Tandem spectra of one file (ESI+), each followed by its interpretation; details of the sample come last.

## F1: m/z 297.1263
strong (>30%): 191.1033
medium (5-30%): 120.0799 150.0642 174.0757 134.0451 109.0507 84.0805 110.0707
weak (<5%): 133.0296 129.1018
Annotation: Composition C14H21N2O3S+; not identified further. This scan alone may not settle the call. Much of the strong signal is not assigned to this ion. Elutes at 2.3 min.

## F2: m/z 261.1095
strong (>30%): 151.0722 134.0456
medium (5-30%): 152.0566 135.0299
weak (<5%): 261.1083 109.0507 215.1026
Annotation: Likely formula C11H12N6O2 ([M+H]+, ion C11H13N6O2+). Elutes at 0.8 min.
Fragment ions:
- 134.0456 = C5H4N5+ (loss of C6H9NO2)
- 135.0299 = C5H3N4O+ (loss of C6H10N2O)
- 152.0566 = C5H6N5O+ (loss of C6H7NO)
- 261.1083 = C11H13N6O2+ precursor
Possible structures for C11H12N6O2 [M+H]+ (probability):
- Nc1nc(N)c2ncn(C3C=CC(C(=O)O)C3)c2n1 (in silico) 19%
- something else 81%

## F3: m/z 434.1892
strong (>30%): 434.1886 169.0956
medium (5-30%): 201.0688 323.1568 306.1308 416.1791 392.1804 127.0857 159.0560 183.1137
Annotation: Likely formula C17H31N5O4S2 ([M+H]+, ion C17H32N5O4S2+). This scan alone may not settle the call. Elutes at 0.4 min.
Fragment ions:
- 127.0857 = C6H11N2O+
- 169.0956 = C8H13N2O2+
- 434.1886 = C17H32N5O4S2+ precursor

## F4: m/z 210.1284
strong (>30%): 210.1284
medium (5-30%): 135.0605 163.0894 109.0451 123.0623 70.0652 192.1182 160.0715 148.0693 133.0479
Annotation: [M+H]+ of C12H16FNO; best candidate, uncertain: [(3S,4R)-4-(4-fluorophenyl)piperidin-3-yl]methanol, OCC1CNCCC1c1ccc(F)cc1. Elutes at 1.9 min.
Fragment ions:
- 70.0652 = C4H8N+ (loss of C8H9FO)
- 109.0451 = C7H6F+ (loss of C5H11NO)
- 135.0605 = C9H8F+ (loss of C3H9NO)
- 192.1182 = C12H15FN+ (loss of H2O)
- 210.1284 = C12H17FNO+ precursor
Possible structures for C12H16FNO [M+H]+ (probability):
- [(3S,4R)-4-(4-fluorophenyl)piperidin-3-yl]methanol, OCC1CNCCC1c1ccc(F)cc1 55%
- something else 45%

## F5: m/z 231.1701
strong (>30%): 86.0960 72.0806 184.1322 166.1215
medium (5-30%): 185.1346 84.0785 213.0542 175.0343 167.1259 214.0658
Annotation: Likely formula C11H22N2O3 ([M+H]+, ion C11H23N2O3+). Class: Carboxylic acids and derivatives. This scan alone may not settle the call. Elutes at 0.8 min.
Fragment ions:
- 72.0806 = C4H10N+ (loss of C7H13NO3)
- 86.0960 = C5H12N+ (loss of C6H11NO3)
- 166.1215 = C10H16NO+ (loss of CH7NO2)
- 184.1322 = C10H18NO2+ (loss of CH5NO)

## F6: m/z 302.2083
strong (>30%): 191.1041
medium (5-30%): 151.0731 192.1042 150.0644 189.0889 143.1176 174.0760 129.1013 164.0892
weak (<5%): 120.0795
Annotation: Composition C14H28N3O4+; not identified further. This scan alone may not settle the call. Elutes at 2.3 min.

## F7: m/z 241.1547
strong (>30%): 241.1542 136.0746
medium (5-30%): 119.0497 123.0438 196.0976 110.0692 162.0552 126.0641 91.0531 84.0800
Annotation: Ion formula probably C12H21N2O3+. This scan alone may not settle the call. Elutes at 0.4 min.
Fragment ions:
- 84.0800 = C5H10N+ (loss of C7H11NO3)
- 91.0531 = C7H7+ (loss of C5H14N2O3)
- 123.0438 = C7H7O2+ (loss of C5H14N2O)
- 136.0746 = C8H10NO+ (loss of C4H11NO2)
- 241.1542 = C12H21N2O3+ precursor

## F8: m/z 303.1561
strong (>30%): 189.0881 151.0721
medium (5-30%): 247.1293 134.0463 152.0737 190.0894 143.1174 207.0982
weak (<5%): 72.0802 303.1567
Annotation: Likely formula C14H18N6O2 ([M+H]+, ion C14H19N6O2+). Class: Nucleoside and nucleotide analogues. Elutes at 2.2 min.
Fragment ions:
- 72.0802 = C4H10N+
- 134.0463 = C5H4N5+ (loss of C9H15NO2)
- 143.1174 = C7H15N2O+ (loss of C7H4N4O)
- 189.0881 = C8H9N6+ (loss of C6H10O2)
- 207.0982 = C8H11N6O+ (loss of C6H8O)
- 247.1293 = C11H15N6O+ (loss of C3H4O)
- 303.1567 = C14H19N6O2+ precursor

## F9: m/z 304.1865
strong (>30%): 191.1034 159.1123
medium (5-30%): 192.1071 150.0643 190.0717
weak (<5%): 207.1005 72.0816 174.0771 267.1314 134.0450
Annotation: Composition C13H26N3O5+; not identified further. This scan alone may not settle the call. Elutes at 0.8 min.

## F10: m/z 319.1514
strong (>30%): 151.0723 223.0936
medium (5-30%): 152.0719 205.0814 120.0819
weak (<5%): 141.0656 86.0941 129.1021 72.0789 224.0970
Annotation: Formula: undetermined. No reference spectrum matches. Elutes at 1.0 min.

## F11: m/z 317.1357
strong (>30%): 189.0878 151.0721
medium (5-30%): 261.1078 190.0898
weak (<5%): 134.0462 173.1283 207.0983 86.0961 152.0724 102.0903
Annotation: Formula: undetermined. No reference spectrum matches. Elutes at 2.3 min.

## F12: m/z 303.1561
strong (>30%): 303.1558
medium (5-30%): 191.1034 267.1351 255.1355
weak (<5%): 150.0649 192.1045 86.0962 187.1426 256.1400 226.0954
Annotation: Likely formula C14H18N6O2 ([M+H]+, ion C14H19N6O2+). Elutes at 0.6 min.
Fragment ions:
- 86.0962 = C5H12N+
- 150.0649 = C7H8N3O+ (loss of C7H11N3O)
- 191.1034 = C8H11N6+ (loss of C6H8O2)
- 267.1351 = C14H15N6+ (loss of 2 H2O)
- 303.1558 = C14H19N6O2+ precursor
Possible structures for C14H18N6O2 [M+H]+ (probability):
- Nc1nc(NC2CC2)c2ncn(C=C3CC3(CO)CO)c2n1 31%
- C=CCNc1nc(N)nc2c1ncn2C=C1CC1(CO)CO 5%
- something else 64%

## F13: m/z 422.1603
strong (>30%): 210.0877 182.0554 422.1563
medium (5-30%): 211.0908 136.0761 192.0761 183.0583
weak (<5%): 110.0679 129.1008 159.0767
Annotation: Likely formula C19H24ClN5O4 ([M+H]+, ion C19H25ClN5O4+). Class: Diazinanes. Elutes at 1.2 min.
Fragment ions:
- 129.1008 = C6H13N2O+
- 136.0761 = C8H10NO+
- 159.0767 = C6H11N2O3+
- 182.0554 = C7H8N3O3+
- 192.0761 = C9H10N3O2+
- 210.0877 = C8H17ClNO3+
- 422.1563 = C19H25ClN5O4+ precursor
Possible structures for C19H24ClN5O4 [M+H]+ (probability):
- O=c1n(CCCN2CCN(c3ccc(O)c(Cl)c3)CC2)nc2n1C=CC(O)C2O 50%
- something else 50%

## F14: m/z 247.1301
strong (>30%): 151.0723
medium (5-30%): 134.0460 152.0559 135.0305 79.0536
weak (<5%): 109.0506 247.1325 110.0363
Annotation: [M+H]+ of C11H14N6O; best candidate, uncertain: Nc1nc(N)c2ncn(C3C=CC(CO)C3)c2n1. Elutes at 0.8 min.
Fragment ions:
- 79.0536 = C6H7+ (loss of C5H8N6O)
- 134.0460 = C5H4N5+ (loss of C6H11NO)
- 135.0305 = C5H3N4O+ (loss of C6H12N2)
- 152.0559 = C5H6N5O+ (loss of C6H9N)
Possible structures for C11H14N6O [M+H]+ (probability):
- Nc1nc(N)c2ncn(C3C=CC(CO)C3)c2n1 61%
- C=C1C(CO)C1Cn1cnc2c(N)nc(N)nc21 5%
- cyclopent-2-en-1-yl-(2,6-diaminopurin-9-yl)methanol, Nc1nc(N)c2ncn(C(O)C3C=CCC3)c2n1 3%
- something else 31%

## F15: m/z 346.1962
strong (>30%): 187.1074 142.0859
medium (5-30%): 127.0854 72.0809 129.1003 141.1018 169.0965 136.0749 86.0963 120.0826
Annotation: [M+H]+ of C15H27N3O6; a weak lead is Asp-Val-Leu, CC(C)CC(NC(=O)C(NC(=O)C(N)CC(=O)O)C(C)C)C(=O)O or something close to it. Class: Polypeptides. Elutes at 2.4 min.
Fragment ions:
- 72.0809 = C4H10N+
- 86.0963 = C5H12N+
- 127.0854 = C6H11N2O+
- 136.0749 = C8H10NO+
- 141.1018 = C7H13N2O+
- 142.0859 = C7H12NO2+
- 169.0965 = C8H13N2O2+ (loss of C7H15NO4)
- 187.1074 = C8H15N2O3+ (loss of C7H13NO3)
Possible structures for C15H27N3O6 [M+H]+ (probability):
- Asp-Val-Leu, CC(C)CC(NC(=O)C(NC(=O)C(N)CC(=O)O)C(C)C)C(=O)O 17%
- Asp-Val-Ile, CCC(C)C(NC(=O)C(NC(=O)C(N)CC(=O)O)C(C)C)C(=O)O 8%
- something else 75%

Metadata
Source: Homo sapiens
MS platform: maXis
Preparation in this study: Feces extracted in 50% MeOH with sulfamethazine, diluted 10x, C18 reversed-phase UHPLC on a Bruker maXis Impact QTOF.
This injection: method: C18 RP-UHPLC, Bruker maXis Impact; extract: 50% methanol; clinical group: HIV infection with opioid and methamphetamine addiction; treatment: with buffer; material: feces
Study: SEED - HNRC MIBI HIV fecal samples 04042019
